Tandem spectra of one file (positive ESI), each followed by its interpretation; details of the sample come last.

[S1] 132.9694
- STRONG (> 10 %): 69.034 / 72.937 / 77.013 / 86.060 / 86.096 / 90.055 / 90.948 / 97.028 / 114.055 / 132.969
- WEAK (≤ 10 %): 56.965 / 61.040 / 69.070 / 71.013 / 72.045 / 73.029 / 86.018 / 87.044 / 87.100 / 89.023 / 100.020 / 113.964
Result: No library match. No confident formula. Observed at 0.2 min.

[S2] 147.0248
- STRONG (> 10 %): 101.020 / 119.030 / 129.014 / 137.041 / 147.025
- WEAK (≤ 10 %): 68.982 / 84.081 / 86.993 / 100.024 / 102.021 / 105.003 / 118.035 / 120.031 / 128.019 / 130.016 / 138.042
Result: Reads as magnesium adduct ion (MgC2H7N2O4+). Estimated probability 0.55. Observed at 0.2 min.

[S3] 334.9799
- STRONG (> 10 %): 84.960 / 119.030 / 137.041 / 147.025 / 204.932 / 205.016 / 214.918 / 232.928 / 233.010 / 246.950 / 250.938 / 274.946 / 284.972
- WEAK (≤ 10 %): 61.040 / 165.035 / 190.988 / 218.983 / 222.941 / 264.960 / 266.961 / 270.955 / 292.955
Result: Likely inorganic or metal-containing ion. Estimated probability 0.80. Observed at 0.2 min.

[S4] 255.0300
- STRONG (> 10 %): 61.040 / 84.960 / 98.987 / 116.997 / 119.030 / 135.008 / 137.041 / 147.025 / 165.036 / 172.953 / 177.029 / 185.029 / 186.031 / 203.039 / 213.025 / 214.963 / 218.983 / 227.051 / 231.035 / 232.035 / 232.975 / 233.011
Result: Likely inorganic or metal-containing ion. This scan alone may not settle the call. Estimated probability 0.65. Observed at 0.2 min.

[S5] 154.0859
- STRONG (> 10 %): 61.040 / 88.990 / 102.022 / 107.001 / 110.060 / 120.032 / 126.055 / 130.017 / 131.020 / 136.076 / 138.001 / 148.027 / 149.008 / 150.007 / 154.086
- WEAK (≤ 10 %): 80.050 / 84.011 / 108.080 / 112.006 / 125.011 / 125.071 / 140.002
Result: Best ion formula, uncertain: C8H12NO2+. This ion alone may not settle the call. Observed at 0.2 min.

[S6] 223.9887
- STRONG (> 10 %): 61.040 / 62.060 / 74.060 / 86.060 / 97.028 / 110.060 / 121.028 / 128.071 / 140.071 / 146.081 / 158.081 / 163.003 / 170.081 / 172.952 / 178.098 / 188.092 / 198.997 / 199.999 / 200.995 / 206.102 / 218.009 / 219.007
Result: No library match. No confident formula. Observed at 0.2 min.

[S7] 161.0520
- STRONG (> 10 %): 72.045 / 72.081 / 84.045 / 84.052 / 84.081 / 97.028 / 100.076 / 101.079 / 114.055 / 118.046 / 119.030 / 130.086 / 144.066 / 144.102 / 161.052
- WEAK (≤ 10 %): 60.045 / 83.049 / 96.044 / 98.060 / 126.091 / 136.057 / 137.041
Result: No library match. No confident formula. Mass differences fit HNCO to 118.046. Low-mass fragments fit 114.055 C5H8NO2+, 100.076 C5H10NO+, 98.060 C5H8NO+, 84.081 C5H10N+, 84.045 C4H6NO+, 83.049 C5H7O+, 60.045 C2H6NO+. Observed at 0.2 min.

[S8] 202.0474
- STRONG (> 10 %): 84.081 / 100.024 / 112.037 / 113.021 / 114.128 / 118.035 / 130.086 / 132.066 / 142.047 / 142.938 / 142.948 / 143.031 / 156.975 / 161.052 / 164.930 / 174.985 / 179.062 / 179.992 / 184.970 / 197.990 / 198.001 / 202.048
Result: Best ion formula, uncertain: C9H9NNaO3+. This ion alone may not settle the call. Much of the strong signal is not assigned to this ion. Observed at 0.2 min.

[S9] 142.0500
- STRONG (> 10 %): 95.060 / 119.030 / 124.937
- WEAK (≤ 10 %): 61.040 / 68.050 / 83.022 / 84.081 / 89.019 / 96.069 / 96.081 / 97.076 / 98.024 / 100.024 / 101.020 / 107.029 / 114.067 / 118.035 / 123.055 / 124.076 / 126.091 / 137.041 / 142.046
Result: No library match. No confident formula. Low-mass fragments fit 98.024 C4H4NO2+. Observed at 0.2 min.

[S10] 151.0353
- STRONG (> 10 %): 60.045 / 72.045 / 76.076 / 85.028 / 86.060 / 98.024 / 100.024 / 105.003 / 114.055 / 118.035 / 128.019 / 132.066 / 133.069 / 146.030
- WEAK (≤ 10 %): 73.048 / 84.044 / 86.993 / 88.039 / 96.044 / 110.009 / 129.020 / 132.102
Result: Reads as magnesium adduct ion (MgC5H7N2O2+). This scan alone may not settle the call. Estimated probability 0.77. Observed at 0.2 min.

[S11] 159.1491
- STRONG (> 10 %): 55.055 [C4H7+] / 60.081 [C3H10N+] / 70.065 [C4H8N+] / 83.049 [C5H7O+] / 100.076 [C5H10NO+] / 101.060 / 114.066 / 114.091 [C6H12NO+] / 116.047 / 142.086 / 159.149 [C8H19N2O+ (precursor)]
- WEAK (≤ 10 %): 58.066 [C3H8N+] / 59.050 / 72.045 [C3H6NO+] / 88.076 [C4H10NO+] / 90.977 / 98.060 / 98.096 [C6H12N+] / 98.987 / 111.055 / 112.059 / 116.997
Result: The ion is C8H19N2O+. Estimated probability 1.00. Observed at 0.3 min.
Chance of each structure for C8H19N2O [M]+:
  CC(CC(N)=O)C[N+](C)(C)C (in silico), p=0.12
  (5-amino-5-oxopentyl)-trimethylazanium, C[N+](C)(C)CCCCC(N)=O, p=0.08
  (5-amino-5-oxopentan-2-yl)-trimethylazanium, CC(CCC(N)=O)[N+](C)(C)C, p=0.06
  something else, p=0.74

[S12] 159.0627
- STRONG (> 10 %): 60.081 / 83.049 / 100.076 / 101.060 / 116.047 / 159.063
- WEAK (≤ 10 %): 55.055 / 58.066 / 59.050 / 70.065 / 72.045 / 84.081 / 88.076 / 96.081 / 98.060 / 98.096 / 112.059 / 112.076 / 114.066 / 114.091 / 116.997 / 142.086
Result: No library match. No confident formula. Low-mass fragments fit 114.066 C4H8N3O+, 59.050 C3H7O+. Observed at 0.3 min.

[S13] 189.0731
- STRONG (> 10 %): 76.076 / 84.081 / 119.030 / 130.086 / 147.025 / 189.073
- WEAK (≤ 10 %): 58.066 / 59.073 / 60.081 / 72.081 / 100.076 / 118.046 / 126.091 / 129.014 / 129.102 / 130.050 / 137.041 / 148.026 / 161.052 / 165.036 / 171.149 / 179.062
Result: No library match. No confident formula. Low-mass fragments fit 84.081 C5H10N+. Observed at 0.3 min.

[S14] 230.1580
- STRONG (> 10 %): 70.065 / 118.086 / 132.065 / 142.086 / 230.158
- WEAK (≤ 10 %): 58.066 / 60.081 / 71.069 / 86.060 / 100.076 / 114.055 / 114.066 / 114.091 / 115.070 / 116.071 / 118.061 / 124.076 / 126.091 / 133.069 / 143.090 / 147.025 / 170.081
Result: The ion is C11H21N2O3+. The selected precursor is its M+1 isotope peak. Estimated probability 0.97. Observed at 0.3 min.

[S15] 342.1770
- STRONG (> 10 %): 70.065 [C4H8N+] / 132.065 [C5H10NO3+] / 229.118 [C10H17N2O4+]
- WEAK (≤ 10 %): 71.069 / 85.028 / 86.060 / 114.066 [C4H8N3O+] / 116.071 / 127.086 / 142.086 / 150.076 / 162.076 / 165.016 / 201.086 / 229.080 / 230.121 / 306.117
Result: Best ion formula, uncertain: C14H24N5O5+. Estimated probability 0.57. Observed at 0.3 min.

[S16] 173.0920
- STRONG (> 10 %): 70.065 [C4H8N+] / 114.055 [C5H8NO2+] / 116.070 [C5H10NO2+] / 173.092 [C7H13N2O3+ (precursor)]
- WEAK (≤ 10 %): 60.081 / 85.065 / 114.066 / 117.074 / 126.091 / 127.086 [C6H11N2O+] / 128.107
Result: Likely Glycyl-L-proline, NCC(=O)N1CCCC1C(=O)O or a close isomer (C7H12N2O3, [M+H]+). Likely class: Carboxylic acids and derivatives. Estimated probability 0.90. Observed at 0.3 min.
Chance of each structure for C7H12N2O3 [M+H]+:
  Glycyl-L-proline, NCC(=O)N1CCCC1C(=O)O, p=0.90
  something else, p=0.10

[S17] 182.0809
- STRONG (> 10 %): 69.034 [C4H5O+] / 87.044 [C4H7O2+] / 96.044 [C5H6NO+] / 119.049 [C8H7O+] / 123.044 [C7H7O2+] / 136.076 [C8H10NO+] / 147.044 [C9H7O2+] / 165.055 [C9H9O3+] / 182.081 [C9H12NO3+ (precursor)]
- WEAK (≤ 10 %): 81.034 / 88.047 / 91.054 [C7H7+] / 95.049 / 97.048 / 99.044 / 105.033 / 106.037 / 124.039 / 133.032 / 135.055 / 137.079 / 163.042
Result: Tentatively Tyrosine, NC(Cc1ccc(O)cc1)C(=O)O (C9H11NO3, [M+H]+). Estimated probability 0.65. Observed at 0.3 min.
Chance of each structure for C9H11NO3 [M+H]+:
  Tyrosine, NC(Cc1ccc(O)cc1)C(=O)O, p=0.65
  something else, p=0.35

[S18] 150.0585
- STRONG (> 10 %): 56.050 [C3H6N+] / 86.060 [C4H8NO+] / 104.053 [C4H10NS+]
- WEAK (≤ 10 %): 60.045 / 61.011 [C2H5S+] / 72.045 [C3H6NO+] / 74.060 / 84.044 / 85.028 / 87.026 / 87.063 / 90.037 [C3H8NS+] / 102.055 / 105.000 / 108.048 / 114.055 / 132.065 / 133.032 [C5H9O2S+] / 150.058 [C5H12NO2S+ (precursor)]
Result: Tentatively Methionine, CSCCC(N)C(=O)O (C5H11NO2S, [M+H]+). Estimated probability 0.56. Observed at 0.3 min.
Chance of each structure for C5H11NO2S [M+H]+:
  Methionine, CSCCC(N)C(=O)O, p=0.56
  something else, p=0.44

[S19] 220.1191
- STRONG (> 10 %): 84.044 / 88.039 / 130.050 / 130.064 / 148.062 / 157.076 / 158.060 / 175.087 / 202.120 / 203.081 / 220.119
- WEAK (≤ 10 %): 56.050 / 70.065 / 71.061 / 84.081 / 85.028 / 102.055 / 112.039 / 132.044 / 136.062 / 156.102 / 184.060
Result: The ion is C10H14N5O+. This scan alone may not settle the call. Observed at 0.4 min.

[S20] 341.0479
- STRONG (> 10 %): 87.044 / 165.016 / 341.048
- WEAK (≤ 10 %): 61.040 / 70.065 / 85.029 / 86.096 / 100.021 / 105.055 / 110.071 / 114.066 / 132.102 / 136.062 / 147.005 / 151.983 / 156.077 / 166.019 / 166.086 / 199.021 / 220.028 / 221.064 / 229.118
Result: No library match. No confident formula. Mass differences fit C6H8O6 to 165.016. Low-mass fragments fit 132.102 C6H14NO2+, 105.055 C4H9O3+, 87.044 C4H7O2+, 86.096 C5H12N+, 70.065 C4H8N+. Observed at 0.4 min.

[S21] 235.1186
- STRONG (> 10 %): 70.065 [C4H8N+ pyrrolinium (proline/pyrrolidine immonium)] / 110.071 [C5H8N3+ histidine immonium] / 137.060 [C8H9O2+] / 235.119 [C11H15N4O2+ (precursor)]
- WEAK (≤ 10 %): 61.040 / 72.081 [C4H10N+] / 84.044 [C4H6NO+] / 84.081 [C5H10N+] / 86.097 [C5H12N+] / 102.055 [C4H8NO2+] / 122.027 / 130.050 / 138.065 / 160.133 / 162.103 [C9H12N3+] / 166.061 [C7H8N3O2+] / 174.112 / 175.071 / 188.112 / 207.124 [C10H15N4O+] / 217.017 / 217.108 [C11H13N4O+]
Result: Likely Cyclo(his-pro), O=C1C(Cc2cnc[nH]2)N=C(O)C2CCCN12 (C11H14N4O2, [M+H]+). Estimated probability 0.80. Observed at 0.4 min.
Chance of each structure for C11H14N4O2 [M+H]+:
  Cyclo(his-pro), O=C1C(Cc2cnc[nH]2)N=C(O)C2CCCN12, p=0.80
  something else, p=0.20

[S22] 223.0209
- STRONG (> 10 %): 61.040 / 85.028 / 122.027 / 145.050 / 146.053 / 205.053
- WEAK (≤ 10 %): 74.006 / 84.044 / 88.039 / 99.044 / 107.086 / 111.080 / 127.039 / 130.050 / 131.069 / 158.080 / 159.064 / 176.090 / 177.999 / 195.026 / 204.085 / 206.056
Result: Best ion formula, uncertain: C6H11N2O3S2+. The call may need more than this one scan. Much of the strong signal is not assigned to this ion. Observed at 0.4 min.

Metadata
Source: Homo sapiens
MS platform: Q Exactive
Preparation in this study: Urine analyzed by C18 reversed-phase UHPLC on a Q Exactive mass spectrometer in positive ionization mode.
Method: C18 RP-UHPLC positive mode, Q Exactive
Clinical group: type 1 diabetes
Material: urine
Dataset: SEED Grants - - Urine
Keywords: GNPS, Urine, SEED Grants, Metabolomics
